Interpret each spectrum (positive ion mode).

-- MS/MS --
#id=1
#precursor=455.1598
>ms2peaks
(122.0602 97) C7H8NO+,
(128.0529 31) C6H10NS+,
(174.0577 89) C7H12NO2S+,
(189.0692 100),
(190.0738 14),
(191.0834 23),
(193.0968 48) C10H13N2O2+,
(229.0633 13),
(323.1060 63) C15H19N2O4S+,
(324.1086 17)
Ion C19H27N4O7S+, likely [M+H]+ of C19H26N4O7S; structure open. Class: Carboxylic acids and derivatives. Confidence 0.82. Elutes at 3.0 min.
Ranked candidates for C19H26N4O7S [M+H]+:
  CC(N)C(=O)NC(C(=O)NC(C(=O)O)C1NC(C(=O)O)C(C)(C)S1)c1ccc(O)cc1 (in silico): 0.10
  not listed: 0.90

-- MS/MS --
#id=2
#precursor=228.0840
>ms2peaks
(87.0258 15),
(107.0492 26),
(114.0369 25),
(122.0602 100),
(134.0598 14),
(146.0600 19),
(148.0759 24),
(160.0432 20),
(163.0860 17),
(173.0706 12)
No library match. No formula scored well. Elutes at 3.0 min.

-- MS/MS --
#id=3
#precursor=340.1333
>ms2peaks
(107.0490 43) C7H7O+,
(114.0366 17) C5H8NS+,
(122.0616 11),
(126.0379 13) C6H8NS+,
(160.0424 41) C6H10NO2S+,
(163.0870 12) C9H11N2O+,
(174.0577 8) C7H12NO2S+,
(189.0692 100) C7H13N2O2S+,
(190.0722 11),
(323.1053 10) C15H19N2O4S+
[M+H]+ of C15H21N3O4S; best candidate, uncertain: CC1(C)SC(CNC(=O)C(N)c2ccc(O)cc2)NC1C(=O)O. Class: Carboxylic acids and derivatives. Confidence 0.62. Elutes at 3.1 min.
Ranked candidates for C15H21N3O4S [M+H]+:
  CC1(C)SC(CNC(=O)C(N)c2ccc(O)cc2)NC1C(=O)O: 0.62
  not listed: 0.38

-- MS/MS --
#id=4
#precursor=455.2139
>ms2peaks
(116.0706 13) C5H10NO2+,
(166.0502 4),
(195.0766 79) C9H11N2O3+,
(196.0796 9),
(213.0878 3),
(223.0715 100) C10H11N2O4+,
(224.0745 12),
(232.1452 4),
(294.1449 10) C14H20N3O4+,
(322.1395 7) C15H20N3O5+
Ion formula probably C20H31N4O8+. This ion alone may not settle the call. Confidence 0.62. Elutes at 3.2 min.

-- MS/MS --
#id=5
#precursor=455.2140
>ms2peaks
(116.0706 15) C5H10NO2+,
(160.0429 4),
(166.0499 3),
(195.0768 78) C9H11N2O3+,
(196.0800 10),
(213.0861 3),
(223.0714 100) C10H11N2O4+,
(224.0748 11),
(294.1450 9) C14H20N3O4+,
(322.1391 6) C15H20N3O5+
Ion formula probably C20H31N4O8+. This ion alone may not settle the call. Confidence 0.52. Elutes at 3.2 min.

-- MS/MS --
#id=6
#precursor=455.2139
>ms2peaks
(116.0705 15) C5H10NO2+,
(160.0419 4),
(195.0767 71) C9H11N2O3+,
(196.0799 9),
(223.0714 100) C10H11N2O4+,
(224.0745 15),
(232.1444 4) C13H18N3O+,
(294.1452 10) C14H20N3O4+,
(322.1401 7) C15H20N3O5+,
(349.0860 4)
Ion formula probably C20H31N4O8+. This ion alone may not settle the call. Confidence 0.52. Elutes at 3.3 min.

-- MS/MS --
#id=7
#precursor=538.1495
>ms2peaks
(136.0753 39) C8H10NO+,
(150.0915 20) C9H12NO+,
(151.0990 62) C9H13NO+•,
(152.1019 10),
(165.0665 31) C8H9N2O2+,
(168.1022 31) C9H14NO2+,
(180.0479 23) C9H10NOS+,
(181.0529 9),
(195.0234 29),
(198.0587 100) C9H12NO2S+
Ion formula probably C23H28N3O10S+. Confidence 0.58. Elutes at 3.3 min.

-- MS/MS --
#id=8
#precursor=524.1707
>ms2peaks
(136.0756 48) C8H10NO+,
(151.0991 70) C9H13NO+•,
(165.0662 35) C8H9N2O2+,
(168.1017 33) C9H14NO2+,
(180.0490 31),
(195.0221 29),
(198.0576 100) C9H12NO2S+,
(266.1152 31) C14H18O5+•,
(294.1089 57) C13H16N3O5+,
(365.1822 25) C19H27NO6+•
Ion formula probably C23H30N3O9S+. Confidence 0.65. Elutes at 3.3 min.

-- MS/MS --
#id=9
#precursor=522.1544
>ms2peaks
(136.0773 24),
(151.0992 23) C9H13NO+•,
(165.0656 34) C8H9N2O2+,
(182.0626 39) C9H12NOS+,
(266.1137 22) C12H16N3O4+,
(294.1097 37) C15H18O6+•,
(314.1719 23),
(346.1209 100) C17H20N3O3S+,
(348.1081 15),
(365.1822 15)
Ion C23H28N3O9S+, likely [M+H]+ of C23H27N3O9S; structure open. Class: Organooxygen compounds. This scan alone may not settle the call. Confidence 0.72. Elutes at 3.5 min.

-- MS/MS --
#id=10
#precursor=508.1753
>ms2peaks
(136.0751 11) C8H10NO+,
(150.0919 19) C9H12NO+,
(151.1001 19),
(165.0649 36) C8H9N2O2+,
(182.0634 49) C9H12NOS+,
(313.1418 18),
(346.1223 100) C17H20N3O3S+,
(347.1245 22),
(348.1217 11),
(508.1753 28) C23H30N3O8S+ (precursor)
Ion formula probably C23H30N3O8S+. Confidence 0.63. Elutes at 3.5 min.
Ranked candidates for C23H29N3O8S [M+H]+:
  COc1cc2[nH]c(SCc3ncc(C)c(OC)c3C)nc2cc1OC1OC(CO)C(O)C(O)C1O (in silico): 0.11
  not listed: 0.89

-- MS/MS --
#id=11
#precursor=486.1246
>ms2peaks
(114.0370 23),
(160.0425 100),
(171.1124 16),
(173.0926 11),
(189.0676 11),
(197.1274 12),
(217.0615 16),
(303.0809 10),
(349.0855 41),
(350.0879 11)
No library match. No formula scored well. Elutes at 3.5 min.

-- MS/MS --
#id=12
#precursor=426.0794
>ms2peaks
(120.0807 25) C8H10N+,
(136.0760 21) C8H10NO+,
(150.0912 39) C9H12NO+,
(151.0991 34) C9H13NO+•,
(165.0661 43) C8H9N2O2+,
(182.0637 100) C9H12NOS+,
(183.0673 10),
(313.1434 14),
(346.1218 50) C17H20N3O3S+,
(347.1246 13)
Ion C17H20N3O6S2+, likely [M+H]+ of C17H19N3O6S2; structure open. Confidence 0.75. Elutes at 3.7 min.

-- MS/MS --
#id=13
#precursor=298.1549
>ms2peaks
(120.0800 9) C8H10N+,
(147.0555 7) C8H7N2O+,
(150.0919 11) C9H12NO+,
(240.1126 16) C14H14N3O+,
(266.1296 7) C16H16N3O+,
(268.1080 80) C15H14N3O2+,
(269.1126 11),
(283.1306 61) C16H17N3O2+•,
(284.1342 10),
(298.1554 100) C17H20N3O2+ (precursor)
[M+H]+ of C17H19N3O2; best candidate, uncertain: COc1ccc2nc(Cc3ncc(C)c(OC)c3C)[nH]c2c1. Confidence 0.52. Elutes at 3.9 min.
Ranked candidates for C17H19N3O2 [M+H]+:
  COc1ccc2nc(Cc3ncc(C)c(OC)c3C)[nH]c2c1: 0.52
  C=C1C(C)=C(OC)C(C)=CN1c1nc2ccc(OC)cc2[nH]1: 0.16
  COc1ccc2c(c1)=NC(C)(c1ncc(C)c(OC)c1C)N=2: 0.04
  not listed: 0.28

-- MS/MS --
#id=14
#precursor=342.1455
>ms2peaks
(147.0552 14) C8H7N2O+,
(268.1095 13) C17H16O3+•,
(280.0721 20) C15H10N3O3+,
(295.0952 28),
(296.0949 7),
(310.1195 21) C17H16N3O3+,
(311.1226 7),
(312.0976 16) C16H14N3O4+,
(327.1216 15) C17H17N3O4+•,
(342.1448 100) C18H20N3O4+ (precursor)
Ion formula probably C18H20N3O4+. Confidence 0.65. Elutes at 4.1 min.

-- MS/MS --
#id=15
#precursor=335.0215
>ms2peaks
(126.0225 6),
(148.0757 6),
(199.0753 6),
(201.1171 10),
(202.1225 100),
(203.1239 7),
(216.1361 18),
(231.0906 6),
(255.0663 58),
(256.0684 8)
Ion formula C15H11O7S+; adduct and structure open. This scan alone may not settle the call. Some main peaks are unassigned, so the spectrum may be mixed. Elutes at 4.1 min.

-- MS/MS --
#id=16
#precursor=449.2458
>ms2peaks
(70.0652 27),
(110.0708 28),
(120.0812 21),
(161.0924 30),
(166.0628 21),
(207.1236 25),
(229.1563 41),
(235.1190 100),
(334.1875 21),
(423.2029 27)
Probably not a sample metabolite as such: magnesium adduct ion, MgC17H37N4O8+. Confidence 0.81. Elutes at 4.1 min.

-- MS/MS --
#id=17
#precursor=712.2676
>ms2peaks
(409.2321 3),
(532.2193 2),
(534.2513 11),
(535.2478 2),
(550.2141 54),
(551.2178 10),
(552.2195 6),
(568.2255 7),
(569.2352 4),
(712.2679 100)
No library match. No formula scored well. Neutral losses: C6H10O5 to 550.2141. Elutes at 4.4 min.

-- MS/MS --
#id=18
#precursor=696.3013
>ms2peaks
(136.0783 18) C5H14NOS+,
(148.0031 70),
(187.1440 16),
(215.1375 28),
(409.2355 100) C24H34NaO4+,
(410.2365 30),
(498.2294 46),
(516.2354 21),
(534.2488 89) C26H41NNaO7S+,
(535.2511 32)
Ion formula probably C32H51NNaO12S+. Confidence 0.50. Elutes at 4.4 min.
Ranked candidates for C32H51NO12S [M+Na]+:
  CC(CCC(=O)NCCS(=O)(=O)O)C1CCC2C3C(O)CC4=CC(=O)CCC4(C)C3CC(OC3OC(CO)C(O)C(O)C3O)C12C (in silico): 0.14
  not listed: 0.86

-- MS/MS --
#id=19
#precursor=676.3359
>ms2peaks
(208.0638 14) C7H14NO4S+,
(227.1436 12) C16H19O+,
(317.2276 13),
(335.2373 84) C24H31O+,
(336.2406 23),
(353.2474 18) C24H33O2+,
(460.2517 72),
(461.2551 21),
(478.2621 100) C26H40NO5S+,
(479.2656 31)
Ion C32H54NO12S+, likely [M+H]+ of C32H53NO12S; structure open. Class: Steroids and steroid derivatives. Confidence 0.83. Elutes at 4.6 min.

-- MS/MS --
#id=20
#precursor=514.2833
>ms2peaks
(126.0212 26) C2H8NO3S+,
(208.0643 15) C7H14NO4S+,
(209.1322 16) C16H17+,
(227.1434 29) C16H19O+,
(317.2267 31) C24H29+,
(335.2375 100) C24H31O+,
(336.2403 28),
(353.2465 35) C24H33O2+,
(460.2521 39) C26H38NO4S+,
(478.2622 35) C26H40NO5S+
Likely 7-oxo-taurodeoxycholate, CC(CCC(=O)NCCS(=O)(=O)O)C1CCC2C3C(=O)CC4CC(O)CCC4(C)C3CC(O)C12C (C26H43NO7S, [M+H]+). Confidence 0.70. Elutes at 4.7 min.
Ranked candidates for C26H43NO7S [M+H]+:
  7-oxo-taurodeoxycholate, CC(CCC(=O)NCCS(=O)(=O)O)C1CCC2C3C(=O)CC4CC(O)CCC4(C)C3CC(O)C12C: 0.70
  not listed: 0.30

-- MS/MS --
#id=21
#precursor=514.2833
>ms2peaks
(126.0217 27) C2H8NO3S+,
(227.1436 33) C16H19O+,
(235.1483 19) C18H19+,
(253.1595 19) C18H21O+,
(317.2266 37) C24H29+,
(335.2370 100) C24H31O+,
(336.2404 30),
(353.2474 41) C24H33O2+,
(460.2518 38) C26H38NO4S+,
(478.2612 35) C26H40NO5S+
Likely 7-oxo-taurodeoxycholate, CC(CCC(=O)NCCS(=O)(=O)O)C1CCC2C3C(=O)CC4CC(O)CCC4(C)C3CC(O)C12C (C26H43NO7S, [M+H]+). Confidence 0.70. Elutes at 4.7 min.
Ranked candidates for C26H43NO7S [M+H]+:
  7-oxo-taurodeoxycholate, CC(CCC(=O)NCCS(=O)(=O)O)C1CCC2C3C(=O)CC4CC(O)CCC4(C)C3CC(O)C12C: 0.70
  not listed: 0.30

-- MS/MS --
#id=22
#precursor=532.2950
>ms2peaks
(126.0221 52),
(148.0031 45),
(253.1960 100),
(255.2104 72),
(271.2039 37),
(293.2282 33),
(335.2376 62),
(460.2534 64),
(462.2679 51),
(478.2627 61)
Ion C26H46NO8S+, likely [M+H]+ of C26H45NO8S; structure open. Elutes at 4.7 min.

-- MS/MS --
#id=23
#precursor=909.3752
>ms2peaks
(241.1355 4),
(299.1415 15) C20H17N3+•,
(300.1405 3),
(443.1822 32) C23H27N2O7+,
(444.1863 12),
(461.1930 100) C23H29N2O8+,
(462.1957 31),
(463.1909 5),
(891.3687 4) C45H55N4O15+,
(909.3784 4) C45H57N4O16+ (precursor)
Ion formula probably C45H57N4O16+. Confidence 0.59. Elutes at 5.1 min.

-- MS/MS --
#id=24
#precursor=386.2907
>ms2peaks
(81.0701 7) C6H9+,
(95.0852 48) C7H11+,
(109.1010 42) C8H13+,
(110.1044 5),
(123.1166 13) C9H15+,
(144.1014 14) C7H14NO2+,
(165.1638 30) C12H21+,
(183.1745 36) C12H23O+,
(184.1774 6),
(386.2899 100) C21H40NO5+ (precursor)
Ion C21H40NO5+, likely [M+H]+ of C21H39NO5; structure open. Confidence 0.85. Elutes at 5.7 min.

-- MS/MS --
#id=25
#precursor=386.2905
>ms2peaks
(81.0704 11) C6H9+,
(83.0859 13) C6H11+,
(85.0280 10) C4H5O2+,
(95.0855 81) C7H11+,
(109.1011 71) C8H13+,
(123.1168 18) C9H15+,
(144.1012 19) C7H14NO2+,
(165.1641 31) C12H21+,
(183.1744 31) C12H23O+,
(386.2909 100) C21H40NO5+ (precursor)
Ion C21H40NO5+, likely [M+H]+ of C21H39NO5; structure open. Confidence 0.85. Elutes at 5.7 min.

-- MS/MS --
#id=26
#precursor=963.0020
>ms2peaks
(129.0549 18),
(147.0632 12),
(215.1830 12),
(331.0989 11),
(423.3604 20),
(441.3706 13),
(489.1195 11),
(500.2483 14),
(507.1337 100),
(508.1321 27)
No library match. No formula scored well. Low-mass fragments fit 129.0549 C6H9O3+. Elutes at 5.7 min.

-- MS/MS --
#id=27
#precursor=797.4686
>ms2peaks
(141.0181 49) C6H5O4+,
(159.0292 22) C6H7O5+,
(163.0609 17) C6H11O5+,
(163.1487 16) C12H19+,
(203.1795 27) C15H23+,
(217.1950 16) C16H25+,
(423.3623 100) C30H47O+,
(424.3656 34),
(441.3739 66) C30H49O2+,
(442.3754 27)
[M+H]+ of C42H68O14; a weak lead is Soyasaponin III, CC1(C)CC(O)C2(C)CCC3(C)C(=CCC4C5(C)CCC(OC6OC(C(=O)O)C(O)C(O)C6OC6OC(CO)C(O)C(O)C6O)C(C)(CO)C5CCC43C)C2C1 or something close to it. Confidence 0.69. Elutes at 5.8 min.
Ranked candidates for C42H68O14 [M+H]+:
  Soyasaponin III, CC1(C)CC(O)C2(C)CCC3(C)C(=CCC4C5(C)CCC(OC6OC(C(=O)O)C(O)C(O)C6OC6OC(CO)C(O)C(O)C6O)C(C)(CO)C5CCC43C)C2C1: 0.69
  CC1(C)CC2C3=CCC4C5(C)CCC(OC6OC(C(=O)O)C(O)C(O)C6OC6OC(CO)C(O)C(O)C6O)C(C)(CO)C5CCC4(C)C3(C)CCC2(C)CC1O: 0.07
  not listed: 0.24

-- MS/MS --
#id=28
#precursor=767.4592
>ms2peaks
(141.0177 34) C6H5O4+,
(189.1643 17) C14H21+,
(203.1780 27),
(217.1956 22) C16H25+,
(247.2047 22) C17H27O+,
(405.3498 16) C30H45+,
(423.3621 100) C30H47O+,
(424.3651 31),
(441.3715 75) C30H49O2+,
(442.3759 26)
Likely Soyasaponin IV, CC1(C)CC(O)C2(C)CCC3(C)C(=CCC4C5(C)CCC(OC6OC(C(=O)O)C(O)C(O)C6OC6OCC(O)C(O)C6O)C(C)(CO)C5CCC43C)C2C1 or a close isomer (C41H66O13, [M+H]+). Confidence 0.84. Elutes at 5.9 min.
Ranked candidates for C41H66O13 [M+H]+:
  Soyasaponin IV, CC1(C)CC(O)C2(C)CCC3(C)C(=CCC4C5(C)CCC(OC6OC(C(=O)O)C(O)C(O)C6OC6OCC(O)C(O)C6O)C(C)(CO)C5CCC43C)C2C1: 0.31
  CC1(C)CC(O)C2(C)CCC3(C)C(=CCC4C5(C)CCC(OC6OC(C(=O)O)C(O)C(O)C6OC6OC(CO)C(O)C6O)C(C)(CO)C5CCC43C)C2C1: 0.05
  not listed: 0.64

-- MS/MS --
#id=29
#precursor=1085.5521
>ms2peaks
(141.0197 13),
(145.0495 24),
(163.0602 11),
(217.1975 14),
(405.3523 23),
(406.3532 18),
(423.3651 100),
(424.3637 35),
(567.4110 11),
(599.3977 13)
Ion formula probably C54H85O22+. This scan alone may not settle the call. Elutes at 5.9 min.

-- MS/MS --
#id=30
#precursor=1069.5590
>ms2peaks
(127.0390 10) C6H7O3+,
(145.0495 29) C6H9O4+,
(203.1804 7),
(217.1953 10) C16H25+,
(405.3524 24) C30H45+,
(406.3554 7),
(423.3629 100) C30H47O+,
(424.3660 30),
(567.4046 11),
(599.3947 8) C36H55O7+
Likely Soyasaponin bg, CC1=C(O)C(=O)CC(OC2CC(C)(C)CC3C4=CCC5C6(C)CCC(OC7OC(C(=O)O)C(O)C(O)C7OC7OC(CO)C(O)C(O)C7OC7OC(C)C(O)C(O)C7O)C(C)(CO)C6CCC5(C)C4(C)CCC23C)O1 or a close isomer (C54H84O21, [M+H]+). Confidence 0.72. Elutes at 6.0 min.
Ranked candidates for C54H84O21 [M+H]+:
  Soyasaponin bg, CC1=C(O)C(=O)CC(OC2CC(C)(C)CC3C4=CCC5C6(C)CCC(OC7OC(C(=O)O)C(O)C(O)C7OC7OC(CO)C(O)C(O)C7OC7OC(C)C(O)C(O)C7O)C(C)(CO)C6CCC5(C)C4(C)CCC23C)O1: 0.72
  not listed: 0.28

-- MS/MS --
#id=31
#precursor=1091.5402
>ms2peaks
(127.0387 3) C6H7O3+,
(145.0479 5) C4H10NaO4+,
(147.0633 2),
(331.1017 2) C14H19O9+,
(423.3641 4),
(424.3678 3) C28H49NaO+•,
(507.1344 14),
(508.1416 4),
(963.4578 3),
(1091.5411 100) C54H84NaO21+ (precursor)
[M+Na]+ of C54H84O21; a weak lead is Soyasaponin bg, CC1=C(O)C(=O)CC(OC2CC(C)(C)CC3C4=CCC5C6(C)CCC(OC7OC(C(=O)O)C(O)C(O)C7OC7OC(CO)C(O)C(O)C7OC7OC(C)C(O)C(O)C7O)C(C)(CO)C6CCC5(C)C4(C)CCC23C)O1 or something close to it. Class: Prenol lipids. Confidence 0.70. Elutes at 6.0 min.
Ranked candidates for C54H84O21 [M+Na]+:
  Soyasaponin bg, CC1=C(O)C(=O)CC(OC2CC(C)(C)CC3C4=CCC5C6(C)CCC(OC7OC(C(=O)O)C(O)C(O)C7OC7OC(CO)C(O)C(O)C7OC7OC(C)C(O)C(O)C7O)C(C)(CO)C6CCC5(C)C4(C)CCC23C)O1: 0.70
  not listed: 0.30

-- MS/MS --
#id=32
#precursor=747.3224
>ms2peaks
(80.9484 5),
(241.1334 19) C15H17N2O+,
(299.1382 46) C17H19N2O3+,
(300.1396 15),
(443.1846 32) C28H27O5+,
(444.1834 6),
(461.1925 100) C23H29N2O8+,
(462.1965 33),
(463.1935 8) C19H31N2O11+
[M+H]+ of C39H46N4O11; a weak lead is C=CC1=C(C)C(=Cc2[nH]c(Cc3[nH]c(C=C4NC(=O)C(C)=C4C=C)c(C)c3CCC(=O)OCC3OC(O)C(O)C(O)C3O)c(CCC(=O)O)c2C)NC1=O or something close to it. Confidence 0.52. Elutes at 6.0 min.
Ranked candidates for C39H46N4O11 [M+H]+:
  C=CC1=C(C)C(=Cc2[nH]c(Cc3[nH]c(C=C4NC(=O)C(C)=C4C=C)c(C)c3CCC(=O)OCC3OC(O)C(O)C(O)C3O)c(CCC(=O)O)c2C)NC1=O: 0.08
  C=CC1=C(C)C(=Cc2[nH]c(Cc3[nH]c(C=C4NC(=O)C(C)=C4C=C)c(C)c3CCC(=O)O)c(CCC(=O)OC3OC(CO)C(O)C(O)C3O)c2C)NC1=O: 0.08
  C=CC1=C(C)C(=Cc2[nH]c(Cc3[nH]c(C=C4NC(=O)C(C)=C4C=C)c(C)c3CCC(=O)O)c(CCC(=O)OC3C(O)OC(CO)C(O)C3O)c2C)NC1=O (in silico): 0.03
  not listed: 0.81

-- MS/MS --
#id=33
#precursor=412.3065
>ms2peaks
(95.0851 13) C7H11+,
(107.0857 11) C8H11+,
(109.1021 13),
(121.1018 18) C9H13+,
(123.1167 12) C9H15+,
(135.1163 29) C10H15+,
(144.1021 16) C7H14NO2+,
(191.1792 28) C14H23+,
(209.1916 14),
(412.3052 100) C23H42NO5+ (precursor)
Tentatively the lipid CAR 16:2;O (C23H41NO5, [M+H]+). Confidence 0.53. Elutes at 6.1 min.

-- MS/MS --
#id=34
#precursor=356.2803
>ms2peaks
(85.0280 100) C4H5O2+,
(85.1022 3),
(86.0315 4),
(95.0854 4),
(123.1171 3),
(129.0765 4),
(144.1021 14) C7H14NO2+,
(197.1887 7),
(299.2213 32) C17H31O4+,
(356.2761 6) C20H38NO4+ (precursor)
Ion C20H38NO4+, likely [M+H]+ of C20H37NO4; structure open. Confidence 0.88. Elutes at 6.1 min.

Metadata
Organism or sample type: Acinonyx jubatus
Mass spectrometer: maXis
Treatment: original diet (Special Beef)
Method: C18 positive ESI maXis
Material: feces
Health: healthy
Project: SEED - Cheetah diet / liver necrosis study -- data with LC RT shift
